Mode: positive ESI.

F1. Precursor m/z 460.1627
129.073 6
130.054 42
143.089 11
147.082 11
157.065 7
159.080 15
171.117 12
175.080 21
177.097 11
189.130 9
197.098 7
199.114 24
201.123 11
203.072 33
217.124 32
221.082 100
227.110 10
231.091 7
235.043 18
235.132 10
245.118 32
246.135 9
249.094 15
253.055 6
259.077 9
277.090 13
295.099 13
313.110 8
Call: Ion formula probably C20H30NO9S+. RT = 171 s.
Peak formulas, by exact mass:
  m/z 295.099 C18H15O4+ (C2H15NO5S lost)
  m/z 277.090 C15H17O3S+ (C5H13NO6 lost)
  m/z 249.094 C14H17O2S+
  m/z 246.135 C11H20NO5+
  m/z 245.118 C15H17O3+
  m/z 235.043 C12H11O3S+
  m/z 221.082 C12H13O4+
  m/z 217.124 C14H17O2+
  m/z 203.072 C12H11O3+
  m/z 199.114 C14H15O+
  m/z 197.098 C14H13O+
  m/z 175.080 C8H15O2S+
  m/z 171.117 C13H15+
  m/z 159.080 C11H11O+
  m/z 157.065 C11H9O+
  m/z 147.082 C10H11O+
  m/z 143.089 C8H15S+

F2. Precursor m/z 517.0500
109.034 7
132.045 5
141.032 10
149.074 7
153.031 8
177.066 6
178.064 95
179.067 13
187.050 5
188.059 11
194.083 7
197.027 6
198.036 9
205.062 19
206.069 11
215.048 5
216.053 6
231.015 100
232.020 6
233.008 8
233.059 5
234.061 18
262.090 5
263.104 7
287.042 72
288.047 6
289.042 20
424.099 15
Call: Ion C20H22ClN2O8S2+, likely [M+H]+ of C20H21ClN2O8S2; structure open. RT = 224 s.
Chance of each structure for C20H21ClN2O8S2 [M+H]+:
  0.41 COc1ccc(C2SSC34CC5(O)C(Cl)C=CC(O)C5ON3C(=O)C2NC4=O)c(O)c1OC
  0.07 COc1cc(C2SSC34CC5(O)C(Cl)C=CC(O)C5ON3C(=O)C2NC4=O)cc(O)c1OC
  0.06 COc1cc(OC)c(O)c(C2SSC34CC5(O)C(Cl)C=CC(O)C5ON3C(=O)C2NC4=O)c1
  0.46 other
Peak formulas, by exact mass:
  m/z 424.099 C18H20N2O8S+•
  m/z 262.090 C14H16NO2S+
  m/z 206.069 C8H16NOS2+
  m/z 205.062 C10H9N2O3+
  m/z 197.027 C9H9O3S+
  m/z 194.083 C10H12NO3+
  m/z 188.059 C10H8N2O2+•
  m/z 187.050 C10H7N2O2+
  m/z 178.064 C7H13ClNO2+
  m/z 177.066 C9H9N2O2+
  m/z 153.031 C6H5N2O3+
  m/z 149.074 C7H14ClO+
  m/z 141.032 C4H10ClO3+
  m/z 132.045 C8H6NO+

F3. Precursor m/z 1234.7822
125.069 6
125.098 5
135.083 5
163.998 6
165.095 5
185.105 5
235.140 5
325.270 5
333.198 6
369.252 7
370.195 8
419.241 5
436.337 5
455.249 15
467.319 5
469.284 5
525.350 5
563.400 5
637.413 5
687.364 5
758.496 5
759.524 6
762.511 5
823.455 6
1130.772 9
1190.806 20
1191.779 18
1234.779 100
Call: Precursor loses CO2 to 1190.806. By mass alone: 125.098 C8H13O+. RT = 449 s

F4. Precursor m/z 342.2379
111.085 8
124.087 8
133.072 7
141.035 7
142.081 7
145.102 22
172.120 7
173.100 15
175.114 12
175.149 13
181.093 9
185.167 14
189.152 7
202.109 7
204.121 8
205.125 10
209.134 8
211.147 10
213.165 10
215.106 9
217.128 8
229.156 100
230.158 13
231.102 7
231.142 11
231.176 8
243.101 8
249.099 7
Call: Ion C17H32N3O4+, likely [M+H]+ of C17H31N3O4; structure open. This scan alone may not settle the call. RT = 182 s.
Chance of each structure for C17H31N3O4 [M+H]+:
  0.17 diprotin A, CCC(C)C(N)C(=O)N1CCCC1C(=O)NC(C(=O)O)C(C)CC
  0.04 Ile-Pro-Leu, CCC(C)C(N)C(=O)N1CCCC1C(=O)NC(CC(C)C)C(=O)O
  0.04 Ile-Leu-Pro, CCC(C)C(N)C(=O)NC(CC(C)C)C(=O)N1CCCC1C(=O)O
  0.03 Leu-Leu-Pro, CC(C)CC(N)C(=O)NC(CC(C)C)C(=O)N1CCCC1C(=O)O
  0.72 other
Peak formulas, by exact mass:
  m/z 231.176 C16H23O+ (CH9N3O3 lost)
  m/z 229.156 C11H21N2O3+ (C6H11NO lost)
  m/z 213.165 C16H21+ (CH11N3O4 lost)
  m/z 209.134 C16H17+ (CH15N3O4 lost)
  m/z 202.109 C9H16NO4+ (C8H16N2 lost)
  m/z 185.167 C10H21N2O+ (C7H11NO3 lost)
  m/z 175.149 C13H19+ (C4H13N3O4 lost)
  m/z 145.102 C11H13+ (C6H19N3O4 lost)
  m/z 124.087 C6H10N3+

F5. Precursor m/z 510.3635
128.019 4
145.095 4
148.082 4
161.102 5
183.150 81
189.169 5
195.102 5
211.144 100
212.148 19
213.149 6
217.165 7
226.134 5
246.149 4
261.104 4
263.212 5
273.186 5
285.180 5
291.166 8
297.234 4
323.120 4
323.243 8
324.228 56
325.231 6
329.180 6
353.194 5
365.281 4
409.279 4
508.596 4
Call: Ion formula probably C26H48N5O5+. RT = 330 s.
Peak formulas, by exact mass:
  m/z 365.281 C21H37N2O3+ (C5H11N3O2 lost)
  m/z 324.228 C12H30N5O5+ (C14H18 lost)
  m/z 273.186 C18H25O2+
  m/z 263.212 C16H27N2O+
  m/z 261.104 C17H13N2O+
  m/z 226.134 C14H16N3+
  m/z 195.102 C11H15O3+
  m/z 183.150 C10H19N2O+

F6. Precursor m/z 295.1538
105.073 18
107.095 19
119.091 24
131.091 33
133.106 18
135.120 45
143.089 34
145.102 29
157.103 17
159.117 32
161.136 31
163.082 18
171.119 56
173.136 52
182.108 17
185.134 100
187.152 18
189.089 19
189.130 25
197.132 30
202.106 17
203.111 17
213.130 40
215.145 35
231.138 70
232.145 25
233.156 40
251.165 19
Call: Ion C16H23O5+, likely [M+H]+ of C16H22O5; structure open. RT = 224 s

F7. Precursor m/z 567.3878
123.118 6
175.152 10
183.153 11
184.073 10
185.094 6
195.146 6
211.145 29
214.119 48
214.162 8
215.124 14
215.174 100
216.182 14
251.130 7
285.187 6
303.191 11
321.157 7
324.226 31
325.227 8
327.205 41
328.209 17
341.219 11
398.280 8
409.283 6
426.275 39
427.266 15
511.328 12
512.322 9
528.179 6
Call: Precursor loses C4H8 to 511.328. By mass alone: 123.118 C9H15+. RT = 277 s

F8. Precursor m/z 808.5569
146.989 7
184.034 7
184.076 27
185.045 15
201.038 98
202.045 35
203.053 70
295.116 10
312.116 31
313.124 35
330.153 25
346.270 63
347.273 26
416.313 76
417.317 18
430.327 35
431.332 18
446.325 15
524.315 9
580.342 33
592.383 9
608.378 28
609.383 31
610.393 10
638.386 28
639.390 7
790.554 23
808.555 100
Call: Tentatively the lipid HexCer 37:3;O5 (C43H79NO11, [M+Na]+). RT = 494 s.
Peak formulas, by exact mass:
  m/z 808.555 precursor
  m/z 610.393 C31H57NNaO9+ (C12H22O2 lost)
  m/z 608.378 C31H55NNaO9+
  m/z 592.383 C31H55NNaO8+
  m/z 446.325 C25H45NNaO4+
  m/z 430.327 C31H42O+•
  m/z 346.270 C26H34+•
  m/z 313.124 C22H17O2+
  m/z 312.116 C22H16O2+•
  m/z 295.116 C13H20NaO6+
  m/z 203.053 C6H12NaO6+
  m/z 201.038 C6H10NaO6+
  m/z 185.045 C8H9O5+
  m/z 184.076 C12H10NO+

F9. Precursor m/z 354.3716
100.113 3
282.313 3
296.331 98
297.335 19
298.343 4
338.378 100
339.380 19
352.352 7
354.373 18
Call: Ion formula probably C23H48NO+. RT = 430 s

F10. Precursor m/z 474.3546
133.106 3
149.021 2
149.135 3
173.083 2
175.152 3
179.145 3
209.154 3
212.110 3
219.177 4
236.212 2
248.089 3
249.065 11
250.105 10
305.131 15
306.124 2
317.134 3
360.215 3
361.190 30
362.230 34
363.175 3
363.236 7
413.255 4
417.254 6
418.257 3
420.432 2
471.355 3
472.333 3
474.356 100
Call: No annotation. RT = 504 s

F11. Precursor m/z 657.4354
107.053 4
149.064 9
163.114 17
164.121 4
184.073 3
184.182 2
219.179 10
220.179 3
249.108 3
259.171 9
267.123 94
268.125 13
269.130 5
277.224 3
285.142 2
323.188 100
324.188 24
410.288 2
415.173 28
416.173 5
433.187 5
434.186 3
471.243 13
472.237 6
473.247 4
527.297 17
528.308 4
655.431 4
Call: Tentatively CC(C)(C)c1cc(CCC(=O)OCC(CO)(CO)COC(=O)CCc2cc(C(C)(C)C)c(O)c(C(C)(C)C)c2)cc(C(C)(C)C)c1O (C39H60O8, [M+H]+). RT = 448 s.
Chance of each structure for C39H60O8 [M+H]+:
  0.63 CC(C)(C)c1cc(CCC(=O)OCC(CO)(CO)COC(=O)CCc2cc(C(C)(C)C)c(O)c(C(C)(C)C)c2)cc(C(C)(C)C)c1O
  0.07 CC(C)(C)c1cc(CCC(=O)OCC(C)(COC(=O)CCc2cc(C(C)(C)C)c(O)c(C(C)(C)C)c2)C(O)O)cc(C(C)(C)C)c1O
  0.30 other
Peak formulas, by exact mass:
  m/z 471.243 C27H35O7+ (C12H26O lost)
  m/z 433.187 C23H29O8+
  m/z 324.188 C25H24+•
  m/z 323.188 C18H27O5+
  m/z 267.123 C14H19O5+
  m/z 259.171 C17H23O2+

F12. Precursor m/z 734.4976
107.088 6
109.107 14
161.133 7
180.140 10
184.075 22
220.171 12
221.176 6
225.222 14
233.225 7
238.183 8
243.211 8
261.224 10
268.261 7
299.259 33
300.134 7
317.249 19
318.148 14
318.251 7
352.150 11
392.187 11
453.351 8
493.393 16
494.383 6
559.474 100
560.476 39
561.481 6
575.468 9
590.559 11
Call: Ion formula probably C38H73NO10P+. RT = 475 s.
Peak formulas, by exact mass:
  m/z 575.468 C36H63O5+ (C2H10NO5P lost)
  m/z 559.474 C36H63O4+ (C2H10NO6P lost)
  m/z 493.393 C30H53O5+
  m/z 453.351 C27H50O3P+
  m/z 318.148 C14H25NO5P+
  m/z 317.249 C21H33O2+
  m/z 299.259 C18H35O3+
  m/z 261.224 C18H29O+
  m/z 243.211 C18H27+
  m/z 225.222 C15H29O+
  m/z 220.171 C14H22NO+
  m/z 184.075 C5H15NO4P+
  m/z 180.140 C11H18NO+
  m/z 161.133 C12H17+

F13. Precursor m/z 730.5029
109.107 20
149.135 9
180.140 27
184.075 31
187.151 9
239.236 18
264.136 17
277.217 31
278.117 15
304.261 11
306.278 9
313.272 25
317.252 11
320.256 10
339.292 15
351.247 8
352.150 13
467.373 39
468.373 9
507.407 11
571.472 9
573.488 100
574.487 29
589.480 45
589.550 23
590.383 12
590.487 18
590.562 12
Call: Ion formula probably C39H73NO9P+. Class: Glycerophospholipids. RT = 491 s.
Peak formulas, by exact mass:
  m/z 590.383 C30H57NO8P+ (C9H16O lost)
  m/z 589.480 C37H66O3P+ (C2H7NO6 lost)
  m/z 574.487 C36H64NO4+ (C3H9O5P lost)
  m/z 573.488 C37H65O4+ (C2H8NO5P lost)
  m/z 571.472 C37H63O4+ (C2H10NO5P lost)
  m/z 507.407 C31H55O5+
  m/z 468.373 C27H50NO5+
  m/z 467.373 C28H51O5+
  m/z 339.292 C21H39O3+
  m/z 277.217 C18H29O2+
  m/z 264.136 C11H23NO4P+
  m/z 184.075 C5H15NO4P+
  m/z 180.140 C11H18NO+

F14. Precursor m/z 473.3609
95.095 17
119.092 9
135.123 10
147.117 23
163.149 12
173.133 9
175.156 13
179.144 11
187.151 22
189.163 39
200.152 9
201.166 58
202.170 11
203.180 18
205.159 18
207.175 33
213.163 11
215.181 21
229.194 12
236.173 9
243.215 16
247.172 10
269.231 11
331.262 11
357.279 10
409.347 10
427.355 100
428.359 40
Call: By mass alone: 173.133 C13H17+, 163.149 C12H19+, 147.117 C11H15+. RT = 397 s

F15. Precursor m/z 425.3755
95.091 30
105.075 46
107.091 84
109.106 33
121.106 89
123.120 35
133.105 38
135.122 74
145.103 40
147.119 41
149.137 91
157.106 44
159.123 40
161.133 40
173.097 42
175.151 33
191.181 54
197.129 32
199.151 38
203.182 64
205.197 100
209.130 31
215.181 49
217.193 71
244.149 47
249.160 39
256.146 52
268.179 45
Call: Ion formula C30H49O+; adduct and structure open. Much of the strong signal is not assigned to this ion. RT = 456 s

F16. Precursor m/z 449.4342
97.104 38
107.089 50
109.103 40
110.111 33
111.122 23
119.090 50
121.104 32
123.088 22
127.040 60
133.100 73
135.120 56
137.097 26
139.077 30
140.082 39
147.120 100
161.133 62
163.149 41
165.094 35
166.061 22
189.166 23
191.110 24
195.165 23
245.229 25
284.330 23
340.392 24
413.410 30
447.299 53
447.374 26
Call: By mass alone: 163.149 C12H19+, 161.133 C12H17+, 137.097 C9H13O+. RT = 526 s

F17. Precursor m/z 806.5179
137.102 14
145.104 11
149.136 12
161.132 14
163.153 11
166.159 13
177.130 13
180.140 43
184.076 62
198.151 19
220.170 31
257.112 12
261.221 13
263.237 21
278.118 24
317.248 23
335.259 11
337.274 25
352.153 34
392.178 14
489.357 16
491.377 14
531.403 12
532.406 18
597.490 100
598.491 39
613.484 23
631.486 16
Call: By mass alone: 166.159 C11H20N+. RT = 432 s

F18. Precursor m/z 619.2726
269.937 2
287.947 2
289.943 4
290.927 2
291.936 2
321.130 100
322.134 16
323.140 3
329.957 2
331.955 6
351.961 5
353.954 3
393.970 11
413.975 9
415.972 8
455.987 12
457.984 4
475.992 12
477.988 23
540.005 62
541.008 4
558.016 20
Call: Ion formula C30H44NaO12+; adduct and structure open. Much of the strong signal is not assigned to this ion. RT = 189 s

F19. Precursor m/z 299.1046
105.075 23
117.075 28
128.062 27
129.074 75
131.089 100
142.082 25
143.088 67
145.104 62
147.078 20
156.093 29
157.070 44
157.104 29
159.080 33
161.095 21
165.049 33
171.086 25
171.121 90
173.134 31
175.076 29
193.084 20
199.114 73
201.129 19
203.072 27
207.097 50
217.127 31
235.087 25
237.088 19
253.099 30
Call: Precursor loses H3PO4 to 201.129. By mass alone: 173.134 C13H17+. Formula candidates: C13H19N2O4S+, score 0.39. RT = 256 s

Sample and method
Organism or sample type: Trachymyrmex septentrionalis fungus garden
Mass spectrometer: maXis
Study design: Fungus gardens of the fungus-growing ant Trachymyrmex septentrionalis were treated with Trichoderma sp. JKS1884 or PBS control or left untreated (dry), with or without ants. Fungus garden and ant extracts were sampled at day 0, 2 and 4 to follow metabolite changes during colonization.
Sample: extract: dichloromethane:methanol 2:1; material: fungus garden; treatment: Trichoderma sp. JKS1884; time: day 4
Study: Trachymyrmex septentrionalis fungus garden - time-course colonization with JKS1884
